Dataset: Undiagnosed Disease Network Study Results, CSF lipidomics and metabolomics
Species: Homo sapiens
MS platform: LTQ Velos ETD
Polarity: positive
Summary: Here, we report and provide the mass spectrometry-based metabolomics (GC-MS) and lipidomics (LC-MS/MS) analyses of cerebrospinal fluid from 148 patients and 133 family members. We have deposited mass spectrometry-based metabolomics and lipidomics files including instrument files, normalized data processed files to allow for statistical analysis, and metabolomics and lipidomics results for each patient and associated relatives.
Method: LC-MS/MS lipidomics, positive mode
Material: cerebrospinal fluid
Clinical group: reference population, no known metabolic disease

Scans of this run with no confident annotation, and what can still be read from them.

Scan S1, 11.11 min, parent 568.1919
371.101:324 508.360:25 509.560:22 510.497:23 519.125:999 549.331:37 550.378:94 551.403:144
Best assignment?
Likely siloxane background ion. This scan alone may not settle the call.

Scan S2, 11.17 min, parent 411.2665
125.133:58[C9H17+] 175.016:622[C6H8O4P+] 231.079:999[C10H16O4P+] 299.141:22 329.244:49 355.204:490[C19H32O4P+ (loss of C4H8)] 411.267:71[C23H40O4P+ precursor]
Annotation?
Tentative composition C23H40O4P+.
Possible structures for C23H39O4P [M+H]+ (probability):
CCCCOP(=O)(OCCCC)Oc1ccc(C2CCC(CCC)CC2)cc1 (in silico) 16%
not listed 84%

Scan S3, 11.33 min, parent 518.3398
97.059:56 131.901:89 142.045:64 156.908:59 220.931:64 222.141:56 222.151:56 316.098:60 333.118:137 389.189:999[C22H30O4P+] 422.793:62 445.251:733[C26H38O4P+ (loss of C4H11N)] 501.313:248[C30H46O4P+ (loss of NH3)] 508.685:63
What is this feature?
Tentative composition C30H49NO4P+. This ion alone may not settle the call.

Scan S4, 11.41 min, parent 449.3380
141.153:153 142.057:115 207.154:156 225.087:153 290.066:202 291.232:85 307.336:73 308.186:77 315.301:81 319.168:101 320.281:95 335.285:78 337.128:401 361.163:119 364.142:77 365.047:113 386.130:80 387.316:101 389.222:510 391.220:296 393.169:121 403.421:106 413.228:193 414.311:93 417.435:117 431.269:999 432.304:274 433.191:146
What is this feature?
Tentative composition C26H45N2O4+. This scan alone may not settle the call. Much of the strong signal is not assigned to this ion.

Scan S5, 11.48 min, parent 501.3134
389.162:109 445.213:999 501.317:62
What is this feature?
Tentative composition C30H46O4P+. This scan alone may not settle the call. Much of the strong signal is not assigned to this ion.

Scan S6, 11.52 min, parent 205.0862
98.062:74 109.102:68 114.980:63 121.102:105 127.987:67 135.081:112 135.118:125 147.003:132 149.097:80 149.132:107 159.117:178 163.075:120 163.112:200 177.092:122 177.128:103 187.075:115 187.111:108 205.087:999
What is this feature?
Tentative composition C12H13O3+. This scan alone may not settle the call.

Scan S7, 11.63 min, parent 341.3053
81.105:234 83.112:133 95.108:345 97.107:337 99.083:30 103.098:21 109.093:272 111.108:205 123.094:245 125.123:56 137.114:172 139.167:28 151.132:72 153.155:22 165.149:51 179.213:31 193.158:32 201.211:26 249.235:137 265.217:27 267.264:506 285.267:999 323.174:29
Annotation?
Tentative composition C21H41O3+. This scan alone may not settle the call.

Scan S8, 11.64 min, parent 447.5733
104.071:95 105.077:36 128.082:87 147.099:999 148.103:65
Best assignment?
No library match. No formula scored well. Fragments with one fitting formula: 128.082 C5H10N3O+, 104.071 C4H10NO2+.

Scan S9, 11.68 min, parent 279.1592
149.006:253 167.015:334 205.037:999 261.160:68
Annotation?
Ion formula C16H23O4+; adduct and structure open. This scan alone may not settle the call. Much of the strong signal is not assigned to this ion.

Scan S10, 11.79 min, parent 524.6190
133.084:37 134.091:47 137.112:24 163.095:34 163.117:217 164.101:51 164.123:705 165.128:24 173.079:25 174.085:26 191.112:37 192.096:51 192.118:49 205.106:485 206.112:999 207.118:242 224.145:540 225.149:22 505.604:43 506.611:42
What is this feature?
Likely inorganic or metal-containing ion. This scan alone may not settle the call.

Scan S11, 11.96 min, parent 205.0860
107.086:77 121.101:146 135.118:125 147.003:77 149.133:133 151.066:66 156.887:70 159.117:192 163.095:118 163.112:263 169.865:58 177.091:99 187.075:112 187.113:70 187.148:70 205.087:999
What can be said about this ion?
Ion formula C12H13O3+; adduct and structure open. This scan alone may not settle the call.

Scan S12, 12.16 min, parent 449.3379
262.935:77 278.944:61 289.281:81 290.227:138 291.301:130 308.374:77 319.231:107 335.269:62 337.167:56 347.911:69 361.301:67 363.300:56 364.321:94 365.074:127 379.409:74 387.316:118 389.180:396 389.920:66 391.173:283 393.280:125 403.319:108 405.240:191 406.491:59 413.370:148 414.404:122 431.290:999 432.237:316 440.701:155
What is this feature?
Tentative composition C26H45N2O4+. This scan alone may not settle the call. Much of the strong signal is not assigned to this ion.

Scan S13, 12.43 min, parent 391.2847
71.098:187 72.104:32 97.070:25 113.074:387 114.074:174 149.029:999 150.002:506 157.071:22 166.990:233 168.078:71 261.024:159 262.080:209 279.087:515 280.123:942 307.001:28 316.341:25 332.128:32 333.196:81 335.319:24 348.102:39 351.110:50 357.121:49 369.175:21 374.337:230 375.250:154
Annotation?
Tentative composition C24H39O4+. This scan alone may not settle the call. Much of the strong signal is not assigned to this ion.

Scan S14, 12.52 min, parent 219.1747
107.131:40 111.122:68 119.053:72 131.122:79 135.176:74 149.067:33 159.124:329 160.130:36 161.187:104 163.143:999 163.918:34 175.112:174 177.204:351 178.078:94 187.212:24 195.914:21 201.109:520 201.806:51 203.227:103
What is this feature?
Tentative composition C15H23O+. This scan alone may not settle the call. Much of the strong signal is not assigned to this ion.

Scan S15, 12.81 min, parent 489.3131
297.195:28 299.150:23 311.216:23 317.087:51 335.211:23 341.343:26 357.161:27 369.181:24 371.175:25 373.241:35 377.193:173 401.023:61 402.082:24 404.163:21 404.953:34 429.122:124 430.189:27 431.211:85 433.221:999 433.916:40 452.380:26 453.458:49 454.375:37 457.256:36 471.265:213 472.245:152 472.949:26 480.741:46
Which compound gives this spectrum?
Ion formula C29H46O4P+; adduct and structure open. This scan alone may not settle the call. Much of the strong signal is not assigned to this ion.

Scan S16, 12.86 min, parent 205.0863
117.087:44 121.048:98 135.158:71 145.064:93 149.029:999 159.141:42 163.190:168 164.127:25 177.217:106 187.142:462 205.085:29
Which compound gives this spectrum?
Ion formula C12H13O3+; adduct and structure open. This scan alone may not settle the call. Much of the strong signal is not assigned to this ion.

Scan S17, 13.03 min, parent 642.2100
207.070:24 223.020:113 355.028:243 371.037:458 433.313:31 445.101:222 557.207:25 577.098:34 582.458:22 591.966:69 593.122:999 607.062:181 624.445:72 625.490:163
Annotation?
Likely siloxane background ion. This scan alone may not settle the call.

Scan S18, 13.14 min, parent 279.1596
149.024:999[C8H5O3+] 279.156:75
What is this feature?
C16H23O4+; most likely C16H22O4 as [M+H]+. No structure assigned. Likely class: Benzene and substituted derivatives.
Possible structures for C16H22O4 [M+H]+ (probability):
Dibutyl phthalate, CCCCOC(=O)c1ccccc1C(=O)OCCCC 35%
Octyl hydrogen phthalate, CCCCCCCCOC(=O)c1ccccc1C(=O)O 5%
Diisobutyl phthalate, CC(C)COC(=O)c1ccccc1C(=O)OCC(C)C 5%
not listed 55%

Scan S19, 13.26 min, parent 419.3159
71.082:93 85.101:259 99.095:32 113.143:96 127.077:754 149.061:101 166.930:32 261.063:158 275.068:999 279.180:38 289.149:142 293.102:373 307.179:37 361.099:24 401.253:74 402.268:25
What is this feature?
Tentative composition C26H43O4+. Much of the strong signal is not assigned to this ion.
